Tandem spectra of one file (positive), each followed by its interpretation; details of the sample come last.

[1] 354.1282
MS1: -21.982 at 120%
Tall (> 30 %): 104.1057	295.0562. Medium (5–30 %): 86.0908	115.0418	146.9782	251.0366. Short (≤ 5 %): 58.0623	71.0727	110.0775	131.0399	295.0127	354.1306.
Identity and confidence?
Ion C11H26NNaO8P+, likely [M+Na]+ of C11H26NO8P; structure open. This ion alone may not settle the call. Elutes at 387 s.
Peak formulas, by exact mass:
- 104.1057: C5H14NO+
- 295.0562: C8H17NaO8P+
- 354.1306: precursor

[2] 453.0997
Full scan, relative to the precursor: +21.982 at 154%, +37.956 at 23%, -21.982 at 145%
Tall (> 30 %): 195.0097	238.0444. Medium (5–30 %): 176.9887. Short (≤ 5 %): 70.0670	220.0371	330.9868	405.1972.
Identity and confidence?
Tentatively glycerol-3-phosphoethanolamine, NCCOP(=O)(O)OCC(O)CO (C5H14NO6P, [2M+Na]+). This ion alone may not settle the call. Elutes at 386 s.
Peak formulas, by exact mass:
- 238.0444: C5H14NNaO6P+

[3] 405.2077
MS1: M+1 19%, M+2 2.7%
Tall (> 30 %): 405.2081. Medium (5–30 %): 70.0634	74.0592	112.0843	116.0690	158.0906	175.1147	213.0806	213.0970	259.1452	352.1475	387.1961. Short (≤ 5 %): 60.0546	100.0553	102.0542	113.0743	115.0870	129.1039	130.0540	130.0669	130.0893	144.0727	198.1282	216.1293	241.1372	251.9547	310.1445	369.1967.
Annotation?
Neutral losses: H2O to 387.1961. Fragments with one fitting formula: 115.0870 C5H11N2O+, 102.0542 C4H8NO2+, 74.0592 C3H8NO+. Elutes at 387 s.

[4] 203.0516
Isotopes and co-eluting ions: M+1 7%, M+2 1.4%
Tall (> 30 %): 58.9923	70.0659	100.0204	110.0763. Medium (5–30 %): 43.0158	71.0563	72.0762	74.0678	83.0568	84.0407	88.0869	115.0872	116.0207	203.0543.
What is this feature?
Unassigned. Elutes at 383 s.

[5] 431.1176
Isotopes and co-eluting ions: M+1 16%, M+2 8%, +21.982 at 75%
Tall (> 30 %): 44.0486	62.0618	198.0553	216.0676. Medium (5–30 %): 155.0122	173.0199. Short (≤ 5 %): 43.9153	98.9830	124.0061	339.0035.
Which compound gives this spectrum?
Ion formula probably C10H29N2O12P2+. Elutes at 385 s.
Peak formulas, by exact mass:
- 44.0486: C2H6N+

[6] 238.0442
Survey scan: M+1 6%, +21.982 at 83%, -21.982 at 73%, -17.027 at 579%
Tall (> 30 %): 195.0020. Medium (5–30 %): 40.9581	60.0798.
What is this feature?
[M+Na]+ of C5H14NO6P, probably glycerol-3-phosphoethanolamine, NCCOP(=O)(O)OCC(O)CO. Elutes at 382 s.
Structure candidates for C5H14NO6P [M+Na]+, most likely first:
- glycerol-3-phosphoethanolamine, NCCOP(=O)(O)OCC(O)CO: 0.80
- other: 0.20
Peak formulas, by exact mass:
- 60.0798: C3H10N+
- 195.0020: C3H9NaO6P+

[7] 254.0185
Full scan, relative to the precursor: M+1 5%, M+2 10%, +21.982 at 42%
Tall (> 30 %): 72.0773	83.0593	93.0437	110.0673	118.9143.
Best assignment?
Composition C5H14KNO6P+; not identified further. This ion alone may not settle the call. Some main peaks are unassigned, so the spectrum may be mixed. Elutes at 385 s.

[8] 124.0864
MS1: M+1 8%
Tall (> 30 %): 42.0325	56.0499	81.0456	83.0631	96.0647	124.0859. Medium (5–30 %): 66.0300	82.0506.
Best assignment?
Composition C6H10N3+; not identified further. This scan alone may not settle the call. Elutes at 385 s.
Peak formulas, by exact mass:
- 42.0325: C2H4N+
- 56.0499: C3H6N+
- 81.0456: C4H5N2+
- 124.0859: precursor

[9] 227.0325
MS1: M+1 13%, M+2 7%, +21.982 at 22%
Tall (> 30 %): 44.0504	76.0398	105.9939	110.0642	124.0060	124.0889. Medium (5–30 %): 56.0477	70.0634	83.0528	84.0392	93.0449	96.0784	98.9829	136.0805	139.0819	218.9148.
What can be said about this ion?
Fragments with one fitting formula: 76.0398 C2H6NO2+, 44.0504 C2H6N+. Elutes at 387 s.

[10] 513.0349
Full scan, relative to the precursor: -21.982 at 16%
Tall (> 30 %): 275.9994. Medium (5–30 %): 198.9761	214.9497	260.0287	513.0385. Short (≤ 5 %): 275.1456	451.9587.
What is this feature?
Ranked ion formulas (unconfirmed): C12H20N4NaO13P2+ (score 0.26, explains 93%). Elutes at 384 s.

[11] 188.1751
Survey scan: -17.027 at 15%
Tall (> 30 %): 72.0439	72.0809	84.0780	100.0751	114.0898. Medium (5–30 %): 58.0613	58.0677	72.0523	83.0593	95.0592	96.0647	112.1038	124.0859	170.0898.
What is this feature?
[M+H]+ of C9H21N3O; a weak lead is N1-Acetylspermidine, CC(=O)NCCCNCCCCN or something close to it. Likely class: Carboximidic acids and derivatives. This scan alone may not settle the call. Elutes at 386 s.
Structure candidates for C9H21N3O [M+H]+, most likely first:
- N1-Acetylspermidine, CC(=O)NCCCNCCCCN: 0.34
- N8-Acetylspermidine, CC(=O)NCCCCNCCCN: 0.04
- other: 0.62
Peak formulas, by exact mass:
- 72.0439: C3H6NO+
- 72.0809: C4H10N+
- 83.0593: C4H7N2+
- 95.0592: C5H7N2+
- 100.0751: C5H10NO+
- 114.0898: C6H12NO+

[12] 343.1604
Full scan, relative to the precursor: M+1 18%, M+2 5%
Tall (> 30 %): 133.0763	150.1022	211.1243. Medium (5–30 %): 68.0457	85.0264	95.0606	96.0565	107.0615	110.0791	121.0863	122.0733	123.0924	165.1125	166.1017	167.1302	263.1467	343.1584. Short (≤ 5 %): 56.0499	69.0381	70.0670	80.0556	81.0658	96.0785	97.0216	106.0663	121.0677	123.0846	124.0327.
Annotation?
Neutral losses: C6H8O6 to 167.1302. Fragments with one fitting formula: 123.0924 C7H11N2+, 95.0606 C5H7N2+. Elutes at 385 s.

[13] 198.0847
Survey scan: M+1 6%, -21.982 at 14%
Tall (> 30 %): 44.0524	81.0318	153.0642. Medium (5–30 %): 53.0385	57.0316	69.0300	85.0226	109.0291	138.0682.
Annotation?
[M+Na]+ of C6H13N3O3, probably Citrulline, NC(=O)NCCCC(N)C(=O)O. Likely class: Carboxylic acids and derivatives. This ion alone may not settle the call. Elutes at 384 s.
Peak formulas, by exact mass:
- 53.0385: C4H5+
- 81.0318: C3H6NaO+
- 153.0642: C5H10N2NaO2+

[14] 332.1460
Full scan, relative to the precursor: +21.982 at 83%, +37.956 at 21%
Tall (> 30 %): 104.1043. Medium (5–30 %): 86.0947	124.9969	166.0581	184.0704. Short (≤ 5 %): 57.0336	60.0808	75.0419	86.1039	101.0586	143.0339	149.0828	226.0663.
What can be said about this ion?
Unassigned. Elutes at 387 s.

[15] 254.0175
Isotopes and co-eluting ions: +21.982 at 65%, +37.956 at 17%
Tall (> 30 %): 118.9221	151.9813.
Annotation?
Ion formula probably C5H14KNO6P+. This ion alone may not settle the call. Some main peaks are unassigned, so the spectrum may be mixed. Elutes at 384 s.

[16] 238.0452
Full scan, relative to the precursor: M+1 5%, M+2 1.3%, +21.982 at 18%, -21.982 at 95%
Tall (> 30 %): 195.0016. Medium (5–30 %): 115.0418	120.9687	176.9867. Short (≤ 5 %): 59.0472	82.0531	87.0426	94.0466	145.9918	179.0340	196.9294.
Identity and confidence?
Tentatively glycerol-3-phosphoethanolamine, NCCOP(=O)(O)OCC(O)CO (C5H14NO6P, [M+Na]+). Elutes at 387 s.
Structure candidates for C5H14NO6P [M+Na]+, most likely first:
- glycerol-3-phosphoethanolamine, NCCOP(=O)(O)OCC(O)CO: 0.62
- other: 0.38
Peak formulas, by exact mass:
- 120.9687: C2H2O4P+
- 195.0016: C3H9NaO6P+

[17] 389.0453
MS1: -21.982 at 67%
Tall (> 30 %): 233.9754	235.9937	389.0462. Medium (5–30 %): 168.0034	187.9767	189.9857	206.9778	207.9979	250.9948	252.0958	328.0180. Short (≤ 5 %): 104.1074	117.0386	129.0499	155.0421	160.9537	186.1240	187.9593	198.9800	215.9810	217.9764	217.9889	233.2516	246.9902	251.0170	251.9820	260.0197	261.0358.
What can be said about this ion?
Unknown. Elutes at 383 s.

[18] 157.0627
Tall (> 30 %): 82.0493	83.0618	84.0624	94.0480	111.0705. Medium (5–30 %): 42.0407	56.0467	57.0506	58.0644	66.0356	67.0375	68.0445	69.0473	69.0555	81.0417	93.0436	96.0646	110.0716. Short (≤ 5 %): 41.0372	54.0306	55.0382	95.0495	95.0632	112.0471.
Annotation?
Neutral losses: C2H2O3 to 83.0618. Fragments with one fitting formula: 83.0618 C4H7N2+. The spectrum may be mixed. Elutes at 387 s.

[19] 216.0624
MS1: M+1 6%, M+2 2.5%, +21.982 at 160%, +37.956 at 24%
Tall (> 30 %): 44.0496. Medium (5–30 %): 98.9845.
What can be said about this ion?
[M+H]+ of C5H14NO6P, probably glycerol-3-phosphoethanolamine, NCCOP(=O)(O)OCC(O)CO. Elutes at 384 s.
Structure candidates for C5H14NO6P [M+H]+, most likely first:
- glycerol-3-phosphoethanolamine, NCCOP(=O)(O)OCC(O)CO: 0.77
- other: 0.23
Peak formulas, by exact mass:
- 44.0496: C2H6N+
- 98.9845: H4O4P+

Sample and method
Sample origin: Homo sapiens
MS platform: ABI Sciex 6600 TripleTOF
Material: Cultured cells
Strain: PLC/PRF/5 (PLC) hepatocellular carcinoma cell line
Genotype: circLARP2 knockout
Sample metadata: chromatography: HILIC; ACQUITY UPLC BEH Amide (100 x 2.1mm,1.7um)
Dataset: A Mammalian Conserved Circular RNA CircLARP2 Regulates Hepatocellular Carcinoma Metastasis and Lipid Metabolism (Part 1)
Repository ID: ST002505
